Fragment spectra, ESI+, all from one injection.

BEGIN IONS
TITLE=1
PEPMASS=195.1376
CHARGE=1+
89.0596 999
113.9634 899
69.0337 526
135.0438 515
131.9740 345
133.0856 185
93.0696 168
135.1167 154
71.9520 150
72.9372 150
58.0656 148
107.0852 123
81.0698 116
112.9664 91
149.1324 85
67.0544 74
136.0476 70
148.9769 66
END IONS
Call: Composition C12H19O2+; not identified further. RT = 7.0 min

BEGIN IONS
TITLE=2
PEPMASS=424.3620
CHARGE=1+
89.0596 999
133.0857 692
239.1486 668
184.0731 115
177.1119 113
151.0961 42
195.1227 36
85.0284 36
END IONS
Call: [M+NH4]+ of C22H46O6; probably Laureth-5, CCCCCCCCCCCCOCCOCCOCCOCCOCCO or a near isomer. Likely class: Organooxygen compounds. Confidence 0.77. RT = 7.0 min.
Possible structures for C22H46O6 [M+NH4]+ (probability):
- 0.49 Laureth-5, CCCCCCCCCCCCOCCOCCOCCOCCOCCO
- 0.17 CCCCCCCCCCC(C)OCCOCCOCCOCCOCCO
- 0.09 CCCCCCCCCC(CC)OCCOCCOCCOCCOCCO
- 0.04 CCCCCCCC(CCCC)OCCOCCOCCOCCOCCO
- 0.21 other
Peak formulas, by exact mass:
- 151.0961: C6H15O4+
- 239.1486: C10H23O6+

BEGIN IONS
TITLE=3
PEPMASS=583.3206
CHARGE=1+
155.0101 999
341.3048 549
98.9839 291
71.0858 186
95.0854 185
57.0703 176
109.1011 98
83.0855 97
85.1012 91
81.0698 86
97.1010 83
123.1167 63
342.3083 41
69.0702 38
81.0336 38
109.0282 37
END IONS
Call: Likely the lipid LPI 18:0 (C27H53O12P, [M+H-H2O]+). Confidence 0.81. RT = 7.0 min.
Peak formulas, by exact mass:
- 57.0703: C4H9+
- 71.0858: C5H11+
- 81.0698: C6H9+
- 83.0855: C6H11+
- 85.1012: C6H13+
- 95.0854: C7H11+
- 97.1010: C7H13+
- 98.9839: H4O4P+
- 109.1011: C8H13+
- 123.1167: C9H15+
- 155.0101: C3H8O5P+
- 341.3048: C21H41O3+

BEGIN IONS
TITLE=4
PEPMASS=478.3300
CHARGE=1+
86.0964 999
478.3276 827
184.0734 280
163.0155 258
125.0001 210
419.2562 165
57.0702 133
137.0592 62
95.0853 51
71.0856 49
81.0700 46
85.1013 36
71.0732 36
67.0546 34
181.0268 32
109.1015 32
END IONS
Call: Likely the lipid LPC 16:0 (C24H50NO7P, [M+H-H2O]+). Confidence 0.81. RT = 7.1 min.
Peak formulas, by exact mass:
- 57.0702: C4H9+
- 71.0856: C5H11+
- 81.0700: C6H9+
- 86.0964: C5H12N+
- 95.0853: C7H11+
- 125.0001: C2H6O4P+
- 137.0592: C8H9O2+
- 163.0155: C5H8O4P+
- 184.0734: C5H15NO4P+
- 419.2562: C21H40O6P+ (loss of C3H9N)
- 478.3276: precursor

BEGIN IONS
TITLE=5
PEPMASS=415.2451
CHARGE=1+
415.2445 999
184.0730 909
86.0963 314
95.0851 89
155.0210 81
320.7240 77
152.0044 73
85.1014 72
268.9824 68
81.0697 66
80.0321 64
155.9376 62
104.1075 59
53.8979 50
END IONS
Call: Low-mass fragments fit 104.1075 C5H14NO+, 95.0851 C7H11+, 86.0963 C5H12N+, 85.1014 C6H13+, 81.0697 C6H9+. No confident formula. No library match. RT = 7.1 min

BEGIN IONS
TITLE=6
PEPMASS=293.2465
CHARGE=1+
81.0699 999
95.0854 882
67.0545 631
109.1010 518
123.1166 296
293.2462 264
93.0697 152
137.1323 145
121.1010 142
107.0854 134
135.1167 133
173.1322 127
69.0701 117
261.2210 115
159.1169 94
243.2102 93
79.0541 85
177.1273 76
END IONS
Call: Tentatively the lipid FA 18:3 methyl ester (C19H32O2, [M+H]+). Confidence 0.59. RT = 7.1 min.
Peak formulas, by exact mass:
- 67.0545: C5H7+
- 69.0701: C5H9+
- 79.0541: C6H7+
- 81.0699: C6H9+
- 93.0697: C7H9+
- 95.0854: C7H11+
- 107.0854: C8H11+
- 109.1010: C8H13+
- 121.1010: C9H13+
- 123.1166: C9H15+
- 135.1167: C10H15+
- 137.1323: C10H17+
- 159.1169: C12H15+
- 177.1273: C12H17O+
- 243.2102: C18H27+ (loss of CH6O2)
- 261.2210: C18H29O+ (loss of CH4O)
- 293.2462: precursor

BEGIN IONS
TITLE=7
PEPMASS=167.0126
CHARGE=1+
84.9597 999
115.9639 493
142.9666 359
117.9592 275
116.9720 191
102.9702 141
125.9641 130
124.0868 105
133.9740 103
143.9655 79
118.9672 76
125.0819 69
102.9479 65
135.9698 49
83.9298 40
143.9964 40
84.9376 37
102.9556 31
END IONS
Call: Likely inorganic or metal-containing ion. Confidence 0.80. RT = 7.1 min

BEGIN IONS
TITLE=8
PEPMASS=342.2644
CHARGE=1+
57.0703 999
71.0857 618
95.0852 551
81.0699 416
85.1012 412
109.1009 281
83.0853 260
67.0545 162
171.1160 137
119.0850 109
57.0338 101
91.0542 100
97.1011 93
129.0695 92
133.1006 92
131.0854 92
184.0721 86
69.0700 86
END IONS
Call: Best ion formula, uncertain: C19H36NO4+. This scan alone may not settle the call. Confidence 0.75. RT = 7.1 min.
Peak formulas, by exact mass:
- 57.0338: C3H5O+
- 57.0703: C4H9+
- 67.0545: C5H7+
- 69.0700: C5H9+
- 71.0857: C5H11+
- 81.0699: C6H9+
- 83.0853: C6H11+
- 85.1012: C6H13+
- 91.0542: C7H7+
- 95.0852: C7H11+
- 97.1011: C7H13+
- 109.1009: C8H13+
- 119.0850: C9H11+
- 129.0695: C10H9+
- 131.0854: C10H11+
- 133.1006: C10H13+
- 171.1160: C13H15+

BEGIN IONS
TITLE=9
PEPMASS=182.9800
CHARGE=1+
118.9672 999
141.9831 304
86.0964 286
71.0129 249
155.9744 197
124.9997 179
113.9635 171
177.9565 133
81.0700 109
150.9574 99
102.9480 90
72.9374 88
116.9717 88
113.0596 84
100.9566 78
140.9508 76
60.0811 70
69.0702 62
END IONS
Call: Likely inorganic or metal-containing ion. Confidence 0.80. RT = 7.1 min

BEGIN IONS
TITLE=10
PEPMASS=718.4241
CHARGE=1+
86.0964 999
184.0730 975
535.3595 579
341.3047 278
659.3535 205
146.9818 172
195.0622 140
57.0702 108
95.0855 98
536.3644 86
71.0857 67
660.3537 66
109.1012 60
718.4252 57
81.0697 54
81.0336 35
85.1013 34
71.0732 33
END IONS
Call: Best ion formula, uncertain: C34H66NNaO11P+. Likely class: Glycerophospholipids. Confidence 0.84. RT = 7.1 min.
Peak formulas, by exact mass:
- 57.0702: C4H9+
- 71.0857: C5H11+
- 81.0697: C6H9+
- 86.0964: C5H12N+
- 95.0855: C7H11+
- 109.1012: C8H13+
- 146.9818: C2H5NaO4P+
- 195.0622: C8H12NaO4+
- 341.3047: C21H41O3+
- 535.3595: C29H52NaO7+
- 659.3535: C31H57NaO11P+ (loss of C3H9N)
- 718.4252: precursor

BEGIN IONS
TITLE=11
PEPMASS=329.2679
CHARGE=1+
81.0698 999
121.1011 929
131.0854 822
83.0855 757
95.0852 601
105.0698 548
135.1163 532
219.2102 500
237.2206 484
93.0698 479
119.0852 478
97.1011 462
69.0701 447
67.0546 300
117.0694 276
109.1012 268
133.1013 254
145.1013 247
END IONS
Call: Tentatively the lipid MG 16:1 (C19H36O4, [M+H]+). Confidence 0.56. RT = 7.1 min.
Peak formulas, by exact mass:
- 67.0546: C5H7+
- 69.0701: C5H9+
- 81.0698: C6H9+
- 83.0855: C6H11+
- 93.0698: C7H9+
- 95.0852: C7H11+
- 97.1011: C7H13+
- 105.0698: C8H9+
- 109.1012: C8H13+
- 117.0694: C9H9+
- 119.0852: C9H11+
- 121.1011: C9H13+
- 131.0854: C10H11+
- 133.1013: C10H13+
- 135.1163: C10H15+
- 145.1013: C11H13+
- 219.2102: C16H27+
- 237.2206: C16H29O+ (loss of C3H8O3)

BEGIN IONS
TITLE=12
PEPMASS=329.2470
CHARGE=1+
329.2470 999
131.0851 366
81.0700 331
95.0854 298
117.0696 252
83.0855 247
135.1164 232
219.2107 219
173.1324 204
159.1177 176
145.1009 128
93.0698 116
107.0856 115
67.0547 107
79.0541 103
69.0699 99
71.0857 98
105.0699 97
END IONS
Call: Composition C22H33O2+; not identified further. This scan alone may not settle the call. Confidence 0.98. RT = 7.1 min.
Peak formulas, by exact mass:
- 67.0547: C5H7+
- 69.0699: C5H9+
- 71.0857: C5H11+
- 79.0541: C6H7+
- 81.0700: C6H9+
- 83.0855: C6H11+
- 93.0698: C7H9+
- 95.0854: C7H11+
- 105.0699: C8H9+
- 107.0856: C8H11+
- 117.0696: C9H9+
- 131.0851: C10H11+
- 135.1164: C10H15+
- 145.1009: C11H13+
- 173.1324: C13H17+
- 219.2107: C16H27+
- 329.2470: precursor

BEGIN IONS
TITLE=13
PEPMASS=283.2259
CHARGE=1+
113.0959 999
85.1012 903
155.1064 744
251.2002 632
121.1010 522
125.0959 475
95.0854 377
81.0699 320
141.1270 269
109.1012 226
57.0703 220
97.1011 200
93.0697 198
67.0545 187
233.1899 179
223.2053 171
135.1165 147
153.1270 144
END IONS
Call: Tentatively the lipid FA 16:2;O methyl ester (C17H30O3, [M+H]+). Confidence 0.61. RT = 7.1 min.
Peak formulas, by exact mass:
- 57.0703: C4H9+
- 67.0545: C5H7+
- 81.0699: C6H9+
- 85.1012: C6H13+
- 93.0697: C7H9+
- 95.0854: C7H11+
- 97.1011: C7H13+
- 109.1012: C8H13+
- 113.0959: C7H13O+
- 121.1010: C9H13+
- 125.0959: C8H13O+
- 135.1165: C10H15+
- 141.1270: C9H17O+
- 153.1270: C10H17O+
- 155.1064: C9H15O2+
- 223.2053: C15H27O+ (loss of C2H4O2)
- 233.1899: C16H25O+ (loss of CH6O2)
- 251.2002: C16H27O2+ (loss of CH4O)

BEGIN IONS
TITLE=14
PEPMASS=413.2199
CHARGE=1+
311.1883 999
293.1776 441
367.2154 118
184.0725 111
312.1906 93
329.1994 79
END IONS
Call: Precursor loses CH2O2 to 367.2154. Candidate ion formulas, none certain: C19H33N4O4S+, score 0.15. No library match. RT = 7.2 min

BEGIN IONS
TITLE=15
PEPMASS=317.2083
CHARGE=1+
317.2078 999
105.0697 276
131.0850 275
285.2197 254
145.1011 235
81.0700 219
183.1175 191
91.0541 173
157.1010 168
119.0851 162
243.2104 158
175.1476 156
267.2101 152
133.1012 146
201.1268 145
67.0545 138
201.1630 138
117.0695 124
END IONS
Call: Low-mass fragments fit 133.1012 C10H13+, 119.0851 C9H11+, 117.0695 C9H9+, 105.0697 C8H9+, 91.0541 C7H7+, 81.0700 C6H9+, 67.0545 C5H7+. Possible markers: 91.0541 (benzyl or tropylium). Candidate ion formulas, none certain: C18H30NaO3+, score 0.24. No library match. RT = 7.2 min

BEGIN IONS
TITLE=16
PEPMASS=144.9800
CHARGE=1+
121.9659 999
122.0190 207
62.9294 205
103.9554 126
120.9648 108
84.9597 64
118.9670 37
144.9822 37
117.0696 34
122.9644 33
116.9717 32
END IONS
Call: Likely inorganic or metal-containing ion. Confidence 0.80. RT = 7.2 min

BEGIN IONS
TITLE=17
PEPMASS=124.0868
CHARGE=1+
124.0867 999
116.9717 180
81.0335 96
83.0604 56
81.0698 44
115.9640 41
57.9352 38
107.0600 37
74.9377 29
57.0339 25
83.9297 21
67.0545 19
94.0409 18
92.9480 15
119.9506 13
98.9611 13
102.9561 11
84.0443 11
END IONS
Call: Likely inorganic or metal-containing ion. Confidence 0.80. RT = 7.2 min

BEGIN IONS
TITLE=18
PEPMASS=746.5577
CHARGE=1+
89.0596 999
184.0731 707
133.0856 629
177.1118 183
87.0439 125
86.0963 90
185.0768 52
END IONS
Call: Low-mass fragments fit 133.0856 C6H13O3+, 89.0596 C4H9O2+, 87.0439 C4H7O2+, 86.0963 C5H12N+. Possible markers: 133.0856 (polyethylene glycol unit), 89.0596 (polyethylene glycol unit). No confident formula. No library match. RT = 7.3 min

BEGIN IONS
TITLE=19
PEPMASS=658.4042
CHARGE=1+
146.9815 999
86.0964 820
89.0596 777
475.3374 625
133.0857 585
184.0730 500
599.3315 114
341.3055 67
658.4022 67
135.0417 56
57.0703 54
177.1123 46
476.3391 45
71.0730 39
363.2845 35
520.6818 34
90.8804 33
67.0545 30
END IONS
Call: Precursor loses C3H9N to 599.3315. Low-mass fragments fit 133.0857 C6H13O3+, 89.0596 C4H9O2+, 86.0964 C5H12N+, 57.0703 C4H9+. Possible markers: 133.0857 (polyethylene glycol unit), 89.0596 (polyethylene glycol unit). Candidate ion formulas, none certain: C32H62NNaO9P+, score 0.15. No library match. RT = 7.3 min

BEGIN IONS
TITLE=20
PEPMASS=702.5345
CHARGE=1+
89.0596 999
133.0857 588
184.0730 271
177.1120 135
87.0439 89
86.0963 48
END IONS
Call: C35H76NO12+; most likely C35H72O12 as [M+NH4]+. No structure assigned. Likely class: Organooxygen compounds. Confidence 0.85. RT = 7.3 min.
Possible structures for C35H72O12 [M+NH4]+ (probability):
- 0.46 CCCCCCCCCCCCCOCCOCCOCCOCCOCCOCCOCCOCCOCCOCCOCCO
- 0.04 CC(C)CCCCCCCCCCOCCOCCOCCOCCOCCOCCOCCOCCOCCOCCOCCO
- 0.50 other
Peak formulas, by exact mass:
- 87.0439: C4H7O2+
- 89.0596: C4H9O2+
- 133.0857: C6H13O3+
- 177.1120: C8H17O4+
- 184.0730: C9H12O4+•

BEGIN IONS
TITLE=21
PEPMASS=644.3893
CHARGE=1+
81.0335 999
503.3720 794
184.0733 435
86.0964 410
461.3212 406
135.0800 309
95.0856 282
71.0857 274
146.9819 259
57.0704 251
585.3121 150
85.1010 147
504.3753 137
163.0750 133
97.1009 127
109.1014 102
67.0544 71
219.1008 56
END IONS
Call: Best ion formula, uncertain: C33H59NO9P+. This scan alone may not settle the call. Confidence 0.78. RT = 7.3 min.
Peak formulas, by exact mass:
- 57.0704: C4H9+
- 67.0544: C5H7+
- 71.0857: C5H11+
- 81.0335: C5H5O+
- 85.1010: C6H13+
- 86.0964: C5H12N+
- 95.0856: C7H11+
- 97.1009: C7H13+
- 109.1014: C8H13+
- 135.0800: C9H11O+
- 163.0750: C10H11O2+
- 184.0733: C5H15NO4P+
- 219.1008: C13H15O3+
- 503.3720: C31H51O5+

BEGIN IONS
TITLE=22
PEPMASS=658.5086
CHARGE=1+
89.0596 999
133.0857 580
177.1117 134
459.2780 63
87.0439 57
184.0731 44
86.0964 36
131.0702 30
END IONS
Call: C33H72NO11+; most likely C33H68O11 as [M+NH4]+. No structure assigned. Likely class: Organooxygen compounds. Confidence 0.78. RT = 7.3 min.
Possible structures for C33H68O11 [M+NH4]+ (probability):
- 0.23 C13-Alcohol-10-ethoxylate, CCCCCCCCCCCCCOCCOCCOCCOCCOCCOCCOCCOCCOCCOCCO
- 0.20 CCCCCCCCCCCC(C)OCCOCCOCCOCCOCCOCCOCCOCCOCCOCCO
- 0.05 CC(C)CCCCCCCCCCOCCOCCOCCOCCOCCOCCOCCOCCOCCOCCO
- 0.52 other
Peak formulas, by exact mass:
- 87.0439: C4H7O2+
- 89.0596: C4H9O2+
- 133.0857: C6H13O3+
- 177.1117: C8H17O4+
- 459.2780: C20H43O11+

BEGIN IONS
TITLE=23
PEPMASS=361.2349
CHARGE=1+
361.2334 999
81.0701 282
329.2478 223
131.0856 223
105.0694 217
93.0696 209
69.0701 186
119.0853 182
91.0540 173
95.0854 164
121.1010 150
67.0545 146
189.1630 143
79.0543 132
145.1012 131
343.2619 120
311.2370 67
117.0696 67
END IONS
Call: Low-mass fragments fit 145.1012 C11H13+, 131.0856 C10H11+, 121.1010 C9H13+, 119.0853 C9H11+, 117.0696 C9H9+, 105.0694 C8H9+, 95.0854 C7H11+, 93.0696 C7H9+, 91.0540 C7H7+, 81.0701 C6H9+, 79.0543 C6H7+, 69.0701 C5H9+, 67.0545 C5H7+. Possible markers: 91.0540 (benzyl or tropylium). Candidate ion formulas, none certain: C22H33O4+, score 0.39. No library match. RT = 7.3 min

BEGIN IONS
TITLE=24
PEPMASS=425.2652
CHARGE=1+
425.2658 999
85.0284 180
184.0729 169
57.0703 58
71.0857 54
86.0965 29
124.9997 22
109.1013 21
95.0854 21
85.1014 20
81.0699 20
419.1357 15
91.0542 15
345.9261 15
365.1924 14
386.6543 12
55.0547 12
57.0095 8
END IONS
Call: Low-mass fragments fit 109.1013 C8H13+, 95.0854 C7H11+, 91.0542 C7H7+, 86.0965 C5H12N+, 85.1014 C6H13+, 85.0284 C4H5O2+, 81.0699 C6H9+, 71.0857 C5H11+, 57.0703 C4H9+, 55.0547 C4H7+. No confident formula. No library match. RT = 7.3 min

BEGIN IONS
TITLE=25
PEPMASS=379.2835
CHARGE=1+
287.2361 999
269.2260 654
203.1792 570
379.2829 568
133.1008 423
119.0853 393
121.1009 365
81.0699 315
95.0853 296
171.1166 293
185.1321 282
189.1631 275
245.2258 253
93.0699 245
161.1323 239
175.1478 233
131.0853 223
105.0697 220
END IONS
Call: C23H39O4+; most likely C23H38O4 as [M+H]+. No structure assigned. Likely class: Glycerolipids. Confidence 0.99. RT = 7.4 min.
Peak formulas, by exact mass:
- 81.0699: C6H9+
- 93.0699: C7H9+
- 95.0853: C7H11+
- 105.0697: C8H9+
- 119.0853: C9H11+
- 121.1009: C9H13+
- 131.0853: C10H11+
- 133.1008: C10H13+
- 161.1323: C12H17+
- 171.1166: C13H15+
- 175.1478: C13H19+
- 185.1321: C14H17+
- 189.1631: C14H21+
- 203.1792: C15H23+
- 245.2258: C18H29+
- 269.2260: C20H29+
- 287.2361: C20H31O+ (loss of C3H8O3)
- 379.2829: precursor

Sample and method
Organism or sample type: Mus musculus
Mass spectrometer: Q Exactive
Preparation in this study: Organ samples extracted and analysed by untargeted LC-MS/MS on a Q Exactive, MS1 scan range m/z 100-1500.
This injection: material: heart; sex: female
Data set: ABX 3D Mouse Plates 22-28
Tags: 3DMouse
